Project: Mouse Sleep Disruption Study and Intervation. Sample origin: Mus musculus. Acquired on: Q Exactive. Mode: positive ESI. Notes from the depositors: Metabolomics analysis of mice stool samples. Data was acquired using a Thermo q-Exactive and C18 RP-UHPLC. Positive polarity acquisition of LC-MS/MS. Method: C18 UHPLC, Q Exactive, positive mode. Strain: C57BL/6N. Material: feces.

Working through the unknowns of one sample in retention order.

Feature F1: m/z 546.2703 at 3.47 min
1. 70.066: 68 <C4H8N+>
2. 72.081: 40 <C4H10N+>
3. 76.040: 36 <C2H6NO2+>
4. 84.081: 44 <C5H10N+>
5. 86.097: 83 <C5H12N+>
6. 120.081: 35
7. 209.133: 42 <C16H17+>
8. 337.252: 63 <C24H33O+>
9. 412.285: 100
10. 413.287: 38
Call: Composition C26H44NO9S+; not identified further. Class: Steroids and steroid derivatives. Estimated probability 0.91.

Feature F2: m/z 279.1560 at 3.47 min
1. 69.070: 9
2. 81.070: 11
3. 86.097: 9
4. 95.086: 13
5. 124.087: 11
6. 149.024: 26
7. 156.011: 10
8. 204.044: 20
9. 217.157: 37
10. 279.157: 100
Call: Low-mass fragments fit 95.086 C7H11+, 86.097 C5H12N+, 81.070 C6H9+, 69.070 C5H9+. Commonly read as 86.097 (leucine or isoleucine immonium), though other structures fit. No confident formula. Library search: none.

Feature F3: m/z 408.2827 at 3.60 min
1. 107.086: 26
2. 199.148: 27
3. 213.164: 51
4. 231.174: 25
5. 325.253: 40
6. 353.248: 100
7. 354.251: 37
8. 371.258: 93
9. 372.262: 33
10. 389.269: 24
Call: C24H39O5+; most likely C24H38O5 as [M+H]+. No structure assigned. What was isolated is the M+1 isotope of that ion. Estimated probability 0.80.

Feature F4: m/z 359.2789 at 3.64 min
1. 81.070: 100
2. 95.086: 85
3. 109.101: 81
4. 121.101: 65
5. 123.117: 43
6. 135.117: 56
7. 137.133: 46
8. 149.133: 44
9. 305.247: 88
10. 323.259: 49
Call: Precursor loses 2 H2O to 323.259, 3 H2O to 305.247. Low-mass fragments fit 149.133 C11H17+, 137.133 C10H17+, 135.117 C10H15+, 123.117 C9H15+, 121.101 C9H13+, 109.101 C8H13+, 95.086 C7H11+, 81.070 C6H9+. No confident formula. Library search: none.

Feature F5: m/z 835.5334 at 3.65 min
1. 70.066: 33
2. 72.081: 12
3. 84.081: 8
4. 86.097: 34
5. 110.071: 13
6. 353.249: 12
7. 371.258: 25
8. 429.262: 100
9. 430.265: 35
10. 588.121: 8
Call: Low-mass fragments fit 86.097 C5H12N+, 84.081 C5H10N+, 72.081 C4H10N+, 70.066 C4H8N+. Commonly read as 86.097 (leucine or isoleucine immonium), 70.066 (proline immonium), though other structures fit. No confident formula. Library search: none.

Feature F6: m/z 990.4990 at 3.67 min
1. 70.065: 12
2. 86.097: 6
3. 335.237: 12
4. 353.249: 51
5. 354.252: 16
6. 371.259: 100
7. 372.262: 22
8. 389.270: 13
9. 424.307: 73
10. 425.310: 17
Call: Low-mass fragments fit 86.097 C5H12N+, 70.065 C4H8N+. No confident formula. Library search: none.

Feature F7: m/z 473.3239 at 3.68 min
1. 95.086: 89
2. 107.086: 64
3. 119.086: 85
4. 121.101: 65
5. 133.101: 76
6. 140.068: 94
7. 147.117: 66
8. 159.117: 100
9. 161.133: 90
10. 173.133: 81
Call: Low-mass fragments fit 173.133 C13H17+, 161.133 C12H17+, 159.117 C12H15+, 147.117 C11H15+, 133.101 C10H13+, 121.101 C9H13+, 119.086 C9H11+, 107.086 C8H11+, 95.086 C7H11+. No confident formula. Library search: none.

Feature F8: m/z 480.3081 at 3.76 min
1. 81.070: 10 <C6H9+>
2. 84.081: 12 <C5H10N+>
3. 86.097: 15 <C5H12N+>
4. 90.055: 12 <C3H8NO2+>
5. 95.086: 12 <C7H11+>
6. 104.107: 100 <C5H14NO+>
7. 109.101: 10 <C8H13+>
8. 120.081: 38
9. 166.086: 28 <C9H12NO2+>
10. 184.074: 52 <C5H15NO4P+>
Call: C23H47NO7P+; most likely C23H46NO7P as [M+H]+. No structure assigned. Estimated probability 0.83.
